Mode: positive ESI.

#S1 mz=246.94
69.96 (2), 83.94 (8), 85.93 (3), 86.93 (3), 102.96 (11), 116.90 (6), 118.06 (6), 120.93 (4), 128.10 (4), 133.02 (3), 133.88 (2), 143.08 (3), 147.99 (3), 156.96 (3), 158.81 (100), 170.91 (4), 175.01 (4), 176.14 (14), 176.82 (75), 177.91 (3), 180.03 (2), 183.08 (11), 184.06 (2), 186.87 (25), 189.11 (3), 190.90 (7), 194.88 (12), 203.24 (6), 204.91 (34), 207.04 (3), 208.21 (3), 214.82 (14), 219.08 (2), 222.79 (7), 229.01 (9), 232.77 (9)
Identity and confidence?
Likely inorganic or metal-containing ion. RT = 9.4 min

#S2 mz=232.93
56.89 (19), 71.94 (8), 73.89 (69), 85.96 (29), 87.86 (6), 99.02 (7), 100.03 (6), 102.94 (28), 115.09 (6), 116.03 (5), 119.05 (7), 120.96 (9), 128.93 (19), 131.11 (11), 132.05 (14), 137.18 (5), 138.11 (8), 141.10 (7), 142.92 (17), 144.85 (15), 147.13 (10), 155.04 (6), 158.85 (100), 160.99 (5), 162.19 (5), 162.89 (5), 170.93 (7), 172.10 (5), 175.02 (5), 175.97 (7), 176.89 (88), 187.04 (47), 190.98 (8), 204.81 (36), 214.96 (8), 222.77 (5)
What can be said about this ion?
Likely inorganic or metal-containing ion. RT = 9.0 min

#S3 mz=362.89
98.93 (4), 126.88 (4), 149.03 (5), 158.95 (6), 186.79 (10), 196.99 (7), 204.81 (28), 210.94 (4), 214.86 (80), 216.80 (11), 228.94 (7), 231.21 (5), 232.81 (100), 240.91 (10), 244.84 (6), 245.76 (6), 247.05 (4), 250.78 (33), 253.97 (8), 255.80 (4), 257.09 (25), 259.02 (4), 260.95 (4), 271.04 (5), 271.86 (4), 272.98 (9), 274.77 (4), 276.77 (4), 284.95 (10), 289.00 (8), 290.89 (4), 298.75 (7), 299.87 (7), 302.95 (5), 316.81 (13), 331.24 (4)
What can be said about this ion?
Likely inorganic or metal-containing ion. RT = 8.8 min

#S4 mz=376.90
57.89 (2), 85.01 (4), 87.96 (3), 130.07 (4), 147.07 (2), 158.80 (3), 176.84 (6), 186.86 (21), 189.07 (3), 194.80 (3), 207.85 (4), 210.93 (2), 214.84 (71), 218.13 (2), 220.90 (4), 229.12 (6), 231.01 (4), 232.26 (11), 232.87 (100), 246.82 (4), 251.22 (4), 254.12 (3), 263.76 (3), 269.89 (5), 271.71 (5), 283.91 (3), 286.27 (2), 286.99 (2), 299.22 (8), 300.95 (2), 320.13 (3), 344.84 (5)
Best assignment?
Likely inorganic or metal-containing ion. RT = 9.1 min

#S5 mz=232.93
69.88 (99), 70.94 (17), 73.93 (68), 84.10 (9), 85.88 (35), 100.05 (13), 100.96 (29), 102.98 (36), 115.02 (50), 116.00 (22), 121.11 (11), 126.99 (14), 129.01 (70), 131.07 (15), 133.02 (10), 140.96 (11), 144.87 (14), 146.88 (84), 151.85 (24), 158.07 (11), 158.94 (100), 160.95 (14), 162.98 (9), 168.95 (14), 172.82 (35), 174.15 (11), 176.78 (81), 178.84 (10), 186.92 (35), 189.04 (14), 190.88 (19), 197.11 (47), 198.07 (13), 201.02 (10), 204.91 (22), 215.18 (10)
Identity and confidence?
Likely inorganic or metal-containing ion. RT = 9.3 min

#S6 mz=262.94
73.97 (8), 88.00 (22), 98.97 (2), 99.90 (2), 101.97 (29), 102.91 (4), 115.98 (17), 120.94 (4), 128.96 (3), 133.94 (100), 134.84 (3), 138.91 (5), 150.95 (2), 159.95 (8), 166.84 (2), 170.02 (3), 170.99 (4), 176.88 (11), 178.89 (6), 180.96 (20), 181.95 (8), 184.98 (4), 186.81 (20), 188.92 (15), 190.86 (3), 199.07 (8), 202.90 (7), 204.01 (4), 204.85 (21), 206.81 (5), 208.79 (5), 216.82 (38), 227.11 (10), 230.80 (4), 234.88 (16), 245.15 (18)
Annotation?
Likely inorganic or metal-containing ion. RT = 8.9 min

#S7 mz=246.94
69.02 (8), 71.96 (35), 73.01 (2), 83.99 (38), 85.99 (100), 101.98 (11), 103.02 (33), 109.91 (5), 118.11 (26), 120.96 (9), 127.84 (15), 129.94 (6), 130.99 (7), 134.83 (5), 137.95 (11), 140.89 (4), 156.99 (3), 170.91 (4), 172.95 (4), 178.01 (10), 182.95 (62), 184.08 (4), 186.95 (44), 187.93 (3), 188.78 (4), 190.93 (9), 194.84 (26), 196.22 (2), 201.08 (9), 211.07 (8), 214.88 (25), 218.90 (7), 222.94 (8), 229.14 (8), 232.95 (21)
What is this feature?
Likely inorganic or metal-containing ion. RT = 8.9 min

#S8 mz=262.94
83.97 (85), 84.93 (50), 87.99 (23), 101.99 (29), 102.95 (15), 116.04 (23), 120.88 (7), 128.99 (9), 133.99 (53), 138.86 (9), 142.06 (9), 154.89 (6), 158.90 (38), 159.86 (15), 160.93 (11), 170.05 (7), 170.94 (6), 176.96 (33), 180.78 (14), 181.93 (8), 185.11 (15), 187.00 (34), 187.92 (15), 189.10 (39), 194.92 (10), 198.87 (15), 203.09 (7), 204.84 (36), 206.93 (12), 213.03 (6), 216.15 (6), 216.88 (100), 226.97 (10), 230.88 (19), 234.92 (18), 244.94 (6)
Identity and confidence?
Likely inorganic or metal-containing ion. RT = 9.0 min

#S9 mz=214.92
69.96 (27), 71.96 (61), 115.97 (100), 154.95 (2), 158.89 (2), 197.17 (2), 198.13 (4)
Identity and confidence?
Likely inorganic or metal-containing ion. RT = 9.3 min

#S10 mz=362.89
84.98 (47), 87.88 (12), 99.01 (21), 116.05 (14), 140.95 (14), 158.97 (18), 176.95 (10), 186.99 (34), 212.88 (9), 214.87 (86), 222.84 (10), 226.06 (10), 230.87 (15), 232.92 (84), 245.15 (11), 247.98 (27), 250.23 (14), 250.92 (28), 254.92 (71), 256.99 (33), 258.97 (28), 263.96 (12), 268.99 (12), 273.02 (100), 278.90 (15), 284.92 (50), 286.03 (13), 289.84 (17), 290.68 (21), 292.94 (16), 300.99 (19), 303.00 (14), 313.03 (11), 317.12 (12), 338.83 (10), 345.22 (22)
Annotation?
Likely inorganic or metal-containing ion. RT = 9.2 min

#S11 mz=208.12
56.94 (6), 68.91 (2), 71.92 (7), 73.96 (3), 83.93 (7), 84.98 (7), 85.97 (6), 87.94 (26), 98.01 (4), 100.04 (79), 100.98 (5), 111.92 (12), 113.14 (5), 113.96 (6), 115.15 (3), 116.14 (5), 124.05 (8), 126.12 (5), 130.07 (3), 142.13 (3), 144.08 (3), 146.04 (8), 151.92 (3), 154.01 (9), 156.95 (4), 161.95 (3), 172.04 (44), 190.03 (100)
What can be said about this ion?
Tentative composition C8H18NO5+. RT = 9.1 min

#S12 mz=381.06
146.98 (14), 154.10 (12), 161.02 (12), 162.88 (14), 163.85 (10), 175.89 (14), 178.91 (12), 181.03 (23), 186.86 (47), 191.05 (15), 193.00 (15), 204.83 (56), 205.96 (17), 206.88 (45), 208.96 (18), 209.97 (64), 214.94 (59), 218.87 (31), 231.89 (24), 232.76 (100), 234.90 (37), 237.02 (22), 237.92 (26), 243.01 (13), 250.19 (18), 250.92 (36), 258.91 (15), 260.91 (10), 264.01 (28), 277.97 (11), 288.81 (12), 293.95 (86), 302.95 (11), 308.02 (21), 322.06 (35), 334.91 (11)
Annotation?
Likely inorganic or metal-containing ion. RT = 8.9 min

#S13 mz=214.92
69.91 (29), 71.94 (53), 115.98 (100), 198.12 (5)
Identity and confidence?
Likely inorganic or metal-containing ion. RT = 9.4 min

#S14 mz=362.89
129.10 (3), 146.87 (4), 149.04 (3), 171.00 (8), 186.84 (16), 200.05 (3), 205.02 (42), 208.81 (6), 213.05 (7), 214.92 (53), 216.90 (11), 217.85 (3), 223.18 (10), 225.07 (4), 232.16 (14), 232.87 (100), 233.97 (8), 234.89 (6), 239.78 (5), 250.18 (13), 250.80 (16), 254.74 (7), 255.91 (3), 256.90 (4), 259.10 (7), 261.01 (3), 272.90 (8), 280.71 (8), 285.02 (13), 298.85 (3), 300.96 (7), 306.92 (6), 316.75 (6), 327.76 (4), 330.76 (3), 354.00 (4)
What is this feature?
Likely inorganic or metal-containing ion. RT = 8.9 min

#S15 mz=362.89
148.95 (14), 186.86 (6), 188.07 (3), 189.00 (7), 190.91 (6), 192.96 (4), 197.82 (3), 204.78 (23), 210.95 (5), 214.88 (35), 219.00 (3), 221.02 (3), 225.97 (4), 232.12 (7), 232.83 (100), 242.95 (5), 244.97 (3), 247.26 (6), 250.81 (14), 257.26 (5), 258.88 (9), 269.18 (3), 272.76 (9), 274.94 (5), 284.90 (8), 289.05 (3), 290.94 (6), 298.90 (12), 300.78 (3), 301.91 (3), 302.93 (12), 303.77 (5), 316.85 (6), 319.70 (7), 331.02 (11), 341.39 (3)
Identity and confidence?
Likely inorganic or metal-containing ion. RT = 9.1 min

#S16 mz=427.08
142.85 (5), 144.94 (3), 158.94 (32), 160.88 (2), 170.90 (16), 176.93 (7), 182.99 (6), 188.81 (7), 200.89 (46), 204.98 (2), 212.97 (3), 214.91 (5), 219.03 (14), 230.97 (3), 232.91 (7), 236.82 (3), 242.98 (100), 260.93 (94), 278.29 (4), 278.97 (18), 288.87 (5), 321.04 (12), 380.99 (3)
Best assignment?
Likely inorganic or metal-containing ion. RT = 9.2 min

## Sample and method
Source given for the study: grassland soil
Acquired on: Orbitrap Fusion
Study design: Water extract of grassland soil from a prairie biological station was analysed by LC-MS as a tutorial dataset.
Preparation in this study: Soil extracted with water; analysed by LC-MS on an Orbitrap Fusion.
Sample metadata: material: soil; setting: prairie grassland; extract: water; method: Orbitrap Fusion
Data set: Konza Prairie soil LCMS analysis
Keywords: soil, metals, grassland
Accession: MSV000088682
